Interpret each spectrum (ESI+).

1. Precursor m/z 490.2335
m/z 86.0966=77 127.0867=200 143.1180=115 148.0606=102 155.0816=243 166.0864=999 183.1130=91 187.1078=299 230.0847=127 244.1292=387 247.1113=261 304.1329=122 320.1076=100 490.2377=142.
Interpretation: Tentative formulas, best first: C28H32N3O5+ (89% of fragment height); C20H36N5O7S+ (94% of fragment height). Fragments with one fitting formula: 143.1180 C7H15N2O+, 86.0966 C5H12N+. RT = 0.6 min

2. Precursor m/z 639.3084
m/z 127.0867=184 155.0816=151 165.1023=146[C9H13N2O+] 187.1077=797[C8H15N2O3+] 242.1501=237[C11H20N3O3+] 266.1133=314[C12H16N3O4+] 268.1290=152[C12H18N3O4+] 283.1400=189 357.1771=328 412.2191=226 436.1820=150[C19H26N5O7+] 454.2296=999[C20H32N5O7+ (loss of C7H11N3O3)] 621.2979=230[C27H41N8O9+ (loss of H2O)] 639.3112=240[C27H43N8O10+ precursor].
Interpretation: Ion C27H43N8O10+, likely [M+H]+ of C27H42N8O10; structure open. Likely class: Polypeptides. A better scan would help confirm this. Confidence 0.83. RT = 0.6 min.
Possible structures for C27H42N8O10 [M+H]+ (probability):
CC(NC(=O)CNC(=O)C(C)NC(=O)C1CCCN1C(=O)CNC(=O)C1CC(O)CN1C(=O)C1CCCN1C(=O)CN)C(=O)O (in silico): 0.12
not listed: 0.88

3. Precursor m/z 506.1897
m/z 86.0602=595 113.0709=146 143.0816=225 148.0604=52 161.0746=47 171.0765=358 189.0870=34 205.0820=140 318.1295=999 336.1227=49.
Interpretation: Tentative formulas, best first: C25H29N3NaO7+ (96% of fragment height). Fragments with one fitting formula: 171.0765 C7H11N2O3+, 143.0816 C6H11N2O2+, 113.0709 C5H9N2O+, 86.0602 C4H8NO+. RT = 0.6 min

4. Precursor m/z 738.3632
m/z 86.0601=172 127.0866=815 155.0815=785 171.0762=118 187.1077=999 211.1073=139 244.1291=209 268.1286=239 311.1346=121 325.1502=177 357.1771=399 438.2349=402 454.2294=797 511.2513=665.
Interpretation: Fragments with one fitting formula: 171.0762 C7H11N2O3+, 86.0601 C4H8NO+. RT = 1.5 min

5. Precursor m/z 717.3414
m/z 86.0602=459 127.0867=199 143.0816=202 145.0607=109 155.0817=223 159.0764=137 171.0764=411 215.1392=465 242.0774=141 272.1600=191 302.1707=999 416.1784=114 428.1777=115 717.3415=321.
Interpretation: Fragments with one fitting formula: 171.0764 C7H11N2O3+, 159.0764 C6H11N2O3+, 145.0607 C5H9N2O3+, 143.0816 C6H11N2O2+, 86.0602 C4H8NO+. RT = 1.8 min

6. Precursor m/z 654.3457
m/z 127.0866=306 132.0655=164[C5H10NO3+] 155.0815=369 183.1492=428[C10H19N2O+] 229.1184=999[C10H17N2O4+] 240.1708=51[C12H22N3O2+] 256.1291=121[C11H18N3O4+] 286.1395=187[C12H20N3O5+] 341.2184=128 369.2139=63 408.2242=99 426.2347=82 496.2764=81[C23H38N5O7+ (loss of C6H10N2O3)] 654.3469=198[C29H48N7O10+ precursor].
Interpretation: Ion C29H48N7O10+, likely [M+H]+ of C29H47N7O10; structure open. Likely class: Polypeptides. Confidence 0.82. RT = 1.8 min

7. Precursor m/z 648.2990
m/z 86.0602=899[C4H8NO+] 120.0806=290[C8H10N+] 143.0815=373[C6H11N2O2+] 171.0765=960[C7H11N2O3+] 173.0921=999[C7H13N2O3+] 242.1129=286[C10H16N3O4+] 260.1241=792[C10H18N3O5+] 272.1242=479[C11H18N3O5+] 361.1880=399[C18H25N4O4+] 389.1834=206 444.2086=364[C18H30N5O8+] 448.2196=205 476.2141=350[C22H30N5O7+ (loss of C7H12N2O3)] 648.3024=532[C29H42N7O10+ precursor].
Interpretation: Ion formula probably C29H42N7O10+. Confidence 0.56. RT = 1.9 min

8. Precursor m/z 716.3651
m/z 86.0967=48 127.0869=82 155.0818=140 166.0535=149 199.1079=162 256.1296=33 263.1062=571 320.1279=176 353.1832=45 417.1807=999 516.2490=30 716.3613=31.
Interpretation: No annotation. RT = 2.1 min

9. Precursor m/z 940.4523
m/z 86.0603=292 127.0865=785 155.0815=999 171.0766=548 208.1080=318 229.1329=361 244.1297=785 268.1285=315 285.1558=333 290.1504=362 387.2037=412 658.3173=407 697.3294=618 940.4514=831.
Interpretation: Fragments with one fitting formula: 171.0766 C7H11N2O3+, 86.0603 C4H8NO+. RT = 2.3 min

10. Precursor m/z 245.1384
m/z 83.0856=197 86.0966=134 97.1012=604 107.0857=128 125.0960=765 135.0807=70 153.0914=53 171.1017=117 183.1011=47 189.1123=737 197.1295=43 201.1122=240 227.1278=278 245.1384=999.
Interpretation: Neutral losses: H2O to 227.1278, C6H10O5 to 83.0856. Fragments with one fitting formula: 171.1017 C9H15O3+, 153.0914 C9H13O2+, 125.0960 C8H13O+, 107.0857 C8H11+, 97.1012 C7H13+, 86.0966 C5H12N+, 83.0856 C6H11+. Possible markers: 86.0966 (leucine or isoleucine immonium). RT = 2.6 min

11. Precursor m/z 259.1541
m/z 79.0545=50[C6H7+ (loss of C7H16O5)] 81.0700=27 83.0856=58[C6H11+ (loss of C7H12O5)] 97.1012=215[C7H13+ (loss of C6H10O5)] 99.0441=64[C5H7O2+ (loss of C8H16O3)] 107.0855=77[C8H11+ (loss of C5H12O5)] 125.0961=196[C8H13O+ (loss of C5H10O4)] 189.1117=29 197.1161=89 215.1281=886[C11H19O4+ (loss of C2H4O)] 259.1539=999[C13H23O5+ precursor].
Interpretation: [M+H]+ of C13H22O5; best candidate, uncertain: 1,4,7-trioxacyclohexadecane-8,16-dione, O=C1CCCCCCCC(=O)OCCOCCO1. Confidence 0.55. RT = 3.0 min.
Possible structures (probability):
1,4,7-trioxacyclohexadecane-8,16-dione, O=C1CCCCCCCC(=O)OCCOCCO1 as [M+H]+: 0.55
9-[2-(2-hydroxyethoxy)ethoxy]-9-oxononanoic acid, O=C(O)CCCCCCCC(=O)OCCOCCO as [M+H-H2O]+: 0.05
bis(2-hydroxyethyl) nonanedioate, O=C(CCCCCCCC(=O)OCCO)OCCO as [M+H-H2O]+: 0.04
not listed: 0.36

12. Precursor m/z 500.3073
m/z 83.0858=71[C6H11+] 89.0598=100[C4H9O2+] 111.0808=34 133.0860=65[C6H13O3+] 183.1015=50[C10H15O3+] 201.1121=999[C10H17O4+] 215.1282=93[C11H19O4+] 245.1388=164[C12H21O5+] 289.1644=199 333.1907=43 377.2184=42 465.2692=110[C22H41O10+ (loss of H2O + NH3)].
Interpretation: Ion C22H46NO11+, likely [M+NH4]+ of C22H42O11; structure open. Confidence 0.87. RT = 3.1 min

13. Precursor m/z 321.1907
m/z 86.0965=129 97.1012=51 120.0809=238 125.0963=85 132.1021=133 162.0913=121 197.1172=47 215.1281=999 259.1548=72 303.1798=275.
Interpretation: Neutral losses: H2O to 303.1798. Fragments with one fitting formula: 132.1021 C6H14NO2+, 125.0963 C8H13O+, 120.0809 C8H10N+, 97.1012 C7H13+, 86.0965 C5H12N+. Possible markers: 120.0809 (phenylalanine immonium). RT = 3.1 min

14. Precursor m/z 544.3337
m/z 83.0857=63[C6H11+] 89.0598=130[C4H9O2+] 111.0805=36 133.0857=77[C6H13O3+] 183.1014=68[C10H15O3+] 201.1122=999[C10H17O4+] 215.1279=51[C11H19O4+] 245.1385=177[C12H21O5+] 289.1646=178[C14H25O6+] 333.1903=50 509.2964=85[C24H45O11+ (loss of H2O + NH3)].
Interpretation: [M+NH4]+ of C24H46O12; best candidate, uncertain: O=C(CCCCCCC(=O)OCCOCCOCCOCCO)OCCOCCOCCOCCO. Likely class: Fatty Acyls. Confidence 0.62. RT = 3.1 min.
Possible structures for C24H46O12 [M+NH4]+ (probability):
O=C(CCCCCCC(=O)OCCOCCOCCOCCO)OCCOCCOCCOCCO: 0.62
not listed: 0.38

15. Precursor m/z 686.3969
m/z 87.0442=81[C4H7O2+] 89.0598=121[C4H9O2+] 97.1013=64[C7H13+] 99.0443=115[C5H7O2+] 111.0441=72[C6H7O2+] 125.0962=56[C8H13O+] 133.0858=56[C6H13O3+] 197.1169=31 215.1280=999[C11H19O4+] 259.1541=131[C13H23O5+] 303.1799=80[C15H27O6+] 651.3593=55[C31H55O14+ (loss of H2O + NH3)].
Interpretation: Ion C31H60NO15+, likely [M+NH4]+ of C31H56O15; structure open. Confidence 0.81. RT = 3.4 min

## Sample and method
Source: Bacillus
Acquired on: Q Exactive
Preparation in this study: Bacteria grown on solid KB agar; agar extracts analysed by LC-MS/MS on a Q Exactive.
This injection: time: 48 h
Dataset: Pseud Bac interaction
MassIVE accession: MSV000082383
